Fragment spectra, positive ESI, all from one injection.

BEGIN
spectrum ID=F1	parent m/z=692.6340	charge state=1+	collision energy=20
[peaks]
57.034  24 "C3H5O+"
57.912  10
59.050  100 "C3H7O+"
73.029  45 "C3H5O2+"
87.045  19 "C4H7O2+"
89.060  26
101.097  12 "C6H13O+"
115.076  19 "C6H11O2+"
117.091  58 "C6H13O2+"
133.086  21
175.133  37
177.112  17
233.175  16
262.253  19 "C18H32N+"
277.218  19 "C18H29O2+"
337.273  12
342.250  11
362.865  14
395.352  31
430.854  15
502.433  11
657.582  26
END
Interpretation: Tentative composition C47H82NO2+. RT = 641 s

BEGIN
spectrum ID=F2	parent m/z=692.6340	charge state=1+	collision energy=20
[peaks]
53.986  10
57.034  21 "C3H5O+"
59.050  100 "C3H7O+"
60.057  15
73.029  30 "C3H5O2+"
86.097  11
87.045  23 "C4H7O2+"
89.060  33
104.086  10
115.076  19 "C6H11O2+"
117.092  41 "C6H13O2+"
133.086  37
175.133  23
177.112  24
205.109  12
233.172  16
262.253  28 "C18H32N+"
337.274  17
395.352  24
630.622  16
END
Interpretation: Tentative composition C47H82NO2+. A better scan would help confirm this. RT = 643 s

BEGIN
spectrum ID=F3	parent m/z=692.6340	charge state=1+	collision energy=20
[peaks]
57.034  18 "C3H5O+"
57.071  15 "C4H9+"
59.050  100 "C3H7O+"
73.029  56 "C3H5O2+"
87.045  29 "C4H7O2+"
89.060  19
94.034  13
108.990  12
110.097  13
115.075  18 "C6H11O2+"
117.091  68 "C6H13O2+"
133.086  34
175.133  41
234.881  15
262.254  18 "C18H32N+"
277.213  17
295.032  15
395.293  14 "C27H39O2+"
395.353  14
657.577  22
692.626  19 "C47H82NO2+ (precursor)"
END
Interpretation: Tentative composition C47H82NO2+. RT = 644 s.
Ranked candidates for C47H78O2 [M+NH4]+: 0.06 CCCCCC=CCC=CCC=CCCCCC(=O)OC1CCC2(C)C(=CCC3C2CCC2(C)C(C(C)CCC(CC)C(C)C)CCC32)C1; 0.05 CCCCCC=CCC=CCC=CCC=CCCCC(=O)OC1CCC2(C)C(CCC3C2CCC2(C)C(C(C)CCCC(C)C)CCC32)C1; 0.89 none of these

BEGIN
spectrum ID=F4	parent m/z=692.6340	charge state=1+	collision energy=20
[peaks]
57.035  8 "C3H5O+"
59.050  58 "C3H7O+"
71.080  100
71.084  17 "C5H11+"
71.087  15
73.029  29 "C3H5O2+"
87.045  10 "C4H7O2+"
89.060  17
115.076  10 "C6H11O2+"
117.091  25 "C6H13O2+"
131.070  10
133.086  17
175.132  14
205.110  7
233.174  11
262.194  6
262.252  13 "C18H32N+"
277.217  16 "C18H29O2+"
551.501  10
607.448  8
630.614  20
END
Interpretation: Tentative composition C47H82NO2+. RT = 646 s.
Ranked candidates for C47H78O2 [M+NH4]+: 0.04 CCC=CCC=CCC=CCCCCCCCCC(=O)OC1CCC2(C)C(=CCC3C2CCC2(C)C(C(C)CCC(C)C(C)C)CCC32)C1; 0.03 CCCCCC=CCC=CCC=CCCCCC(=O)OC1CCC2(C)C(=CCC3C2CCC2(C)C(C(C)CCC(CC)C(C)C)CCC32)C1; 0.93 none of these

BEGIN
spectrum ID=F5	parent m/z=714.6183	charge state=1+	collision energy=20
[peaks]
50.990  11
57.034  26 "C3H5O+"
59.050  100 "C3H7O+"
76.917  14
87.045  19 "C4H7O2+"
97.102  15 "C7H13+"
99.081  16 "C6H11O+"
101.060  28 "C5H9O2+"
117.091  54 "C6H13O2+"
175.132  29
233.174  16
234.884  12
249.741  12
267.268  18 "C18H35O+"
336.928  13
353.401  13
467.712  13
551.502  16
END
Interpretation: Tentative composition C47H81NNaO2+. Another ion of the same compound would help confirm this. RT = 647 s

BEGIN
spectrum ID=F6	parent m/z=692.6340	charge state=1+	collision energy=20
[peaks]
50.898  9
57.034  18 "C3H5O+"
59.050  100 "C3H7O+"
73.029  61 "C3H5O2+"
87.045  27 "C4H7O2+"
89.061  25
115.076  21 "C6H11O2+"
117.091  47 "C6H13O2+"
133.086  28
145.983  10
165.091  10 "C10H13O2+"
175.133  33
177.112  17
205.106  16
233.174  23
262.252  27 "C18H32N+"
277.216  15 "C18H29O2+"
528.905  12
630.619  30
END
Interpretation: Tentative composition C47H82NO2+. RT = 648 s

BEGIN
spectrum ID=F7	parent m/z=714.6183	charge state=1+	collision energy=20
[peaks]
57.034  17 "C3H5O+"
59.050  100 "C3H7O+"
69.898  14
101.060  34 "C5H9O2+"
115.076  25 "C6H11O2+"
117.091  71 "C6H13O2+"
129.836  14
175.133  31
190.093  14
202.259  13
214.236  13
215.130  14
233.174  24
235.152  16
272.706  13
283.263  17 "C18H35O2+"
291.215  19
441.316  18
442.736  15
487.376  20
END
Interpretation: Tentative composition C47H81NNaO2+. Another ion of the same compound would help confirm this. RT = 649 s

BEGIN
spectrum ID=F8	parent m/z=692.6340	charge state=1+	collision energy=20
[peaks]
57.034  23 "C3H5O+"
59.050  100 "C3H7O+"
62.984  9
73.029  46 "C3H5O2+"
87.045  24 "C4H7O2+"
89.060  26
115.076  11 "C6H11O2+"
117.091  46 "C6H13O2+"
133.086  30
165.092  12 "C10H13O2+"
175.133  26
177.112  10
219.126  11
233.174  15
262.253  26 "C18H32N+"
326.150  10
356.171  9
362.866  11
366.912  10
395.354  10
630.622  23
END
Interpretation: Tentative composition C47H82NO2+. RT = 650 s

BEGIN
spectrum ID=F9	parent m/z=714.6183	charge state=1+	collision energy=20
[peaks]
57.034  18 "C3H5O+"
59.050  100 "C3H7O+"
76.905  14
87.045  15 "C4H7O2+"
101.060  41 "C5H9O2+"
115.076  32 "C6H11O2+"
117.091  52 "C6H13O2+"
127.106  14
174.000  13
175.133  41
233.174  25
291.218  14
297.699  14
300.780  16
438.366  17 "C28H49NNaO+"
441.319  20
441.387  22
458.722  13
488.376  20
514.397  26 "C34H53NNaO+"
551.501  17
696.616  16
END
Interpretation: Tentative composition C47H81NNaO2+. Another ion of the same compound would help confirm this. RT = 651 s

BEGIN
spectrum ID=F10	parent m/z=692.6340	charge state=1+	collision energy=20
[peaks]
57.034  22 "C3H5O+"
59.050  100 "C3H7O+"
73.029  43 "C3H5O2+"
87.045  22 "C4H7O2+"
89.060  24
99.081  14 "C6H11O+"
115.075  20 "C6H11O2+"
117.092  50 "C6H13O2+"
133.086  31
157.123  10
175.133  19
177.112  16
205.107  15
233.173  11
262.253  32 "C18H32N+"
277.217  18 "C18H29O2+"
283.263  12 "C18H35O2+"
386.383  10
420.819  10
454.531  10
609.044  12
630.620  20
END
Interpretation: Tentative composition C47H82NO2+. RT = 652 s

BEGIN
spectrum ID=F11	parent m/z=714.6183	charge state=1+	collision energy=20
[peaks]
57.034  34 "C3H5O+"
59.050  100 "C3H7O+"
87.045  20 "C4H7O2+"
101.060  26 "C5H9O2+"
105.917  12
115.076  16 "C6H11O2+"
117.091  65 "C6H13O2+"
157.123  16
175.132  34
233.175  26
460.349  26
492.412  20
514.395  49
516.409  18
541.421  14
542.426  28
551.501  20
627.959  15
END
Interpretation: Tentative composition C47H81NNaO2+. Another ion of the same compound would help confirm this. RT = 653 s

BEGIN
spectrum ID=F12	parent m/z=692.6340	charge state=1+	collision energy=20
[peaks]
59.050  100 "C3H7O+"
73.029  73 "C3H5O2+"
87.045  28 "C4H7O2+"
89.061  46
115.076  18 "C6H11O2+"
117.091  71 "C6H13O2+"
133.086  38
157.087  12
167.203  13
175.133  43
177.112  23
205.108  18
233.174  29
262.252  24 "C18H32N+"
277.215  18 "C18H29O2+"
420.823  21
570.835  15
630.620  24
END
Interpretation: Tentative composition C47H82NO2+. RT = 654 s

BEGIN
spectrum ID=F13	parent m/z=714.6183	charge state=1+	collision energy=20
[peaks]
57.034  9 "C3H5O+"
59.050  43 "C3H7O+"
71.081  100
71.085  18 "C5H11+"
101.060  10 "C5H9O2+"
115.076  12 "C6H11O2+"
117.091  30 "C6H13O2+"
175.133  10
233.175  8
283.264  10 "C18H35O2+"
433.328  9
441.320  9
460.351  10 "C30H47NNaO+"
492.416  17
513.392  17
514.396  41
516.413  12 "C34H55NNaO+"
520.447  8
541.424  9
542.428  25
551.503  12
670.855  8
END
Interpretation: Tentative composition C47H81NNaO2+. Another ion of the same compound would help confirm this. RT = 655 s

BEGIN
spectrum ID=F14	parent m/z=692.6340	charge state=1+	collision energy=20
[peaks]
57.034  9 "C3H5O+"
59.050  100 "C3H7O+"
73.029  29 "C3H5O2+"
87.045  11 "C4H7O2+"
89.060  22
105.011  8
115.076  14 "C6H11O2+"
117.091  36 "C6H13O2+"
133.086  16
175.133  35
205.106  11
214.096  8
233.174  14
262.253  18 "C18H32N+"
277.217  12 "C18H29O2+"
323.203  9 "C22H27O2+"
351.905  9
362.867  9
630.621  13
END
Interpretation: Tentative composition C47H82NO2+. RT = 656 s.
Ranked candidates for C47H78O2 [M+NH4]+: 0.06 CCCCCC=CCC=CCC=CCCCCC(=O)OC1CCC2(C)C(=CCC3C2CCC2(C)C(C(C)CCC(CC)C(C)C)CCC32)C1; 0.05 CCCCCC=CCC=CCC=CCC=CCCCC(=O)OC1CCC2(C)C(CCC3C2CCC2(C)C(C(C)CCCC(C)C)CCC32)C1; 0.89 none of these

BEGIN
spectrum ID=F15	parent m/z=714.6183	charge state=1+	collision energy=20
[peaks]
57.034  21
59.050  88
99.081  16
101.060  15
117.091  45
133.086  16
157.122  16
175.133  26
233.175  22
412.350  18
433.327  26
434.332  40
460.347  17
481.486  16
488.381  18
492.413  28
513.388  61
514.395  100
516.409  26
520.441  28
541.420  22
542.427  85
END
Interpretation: Tentative composition C47H81NNaO2+. Another ion of the same compound would help confirm this. RT = 657 s

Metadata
Organism or sample type: Homo sapiens
MS platform: Thermo Q Exactive Plus Orbitrap
Material: adipose tissue
Clinical group: obese
This injection: depot location: Subcutaneous
Title: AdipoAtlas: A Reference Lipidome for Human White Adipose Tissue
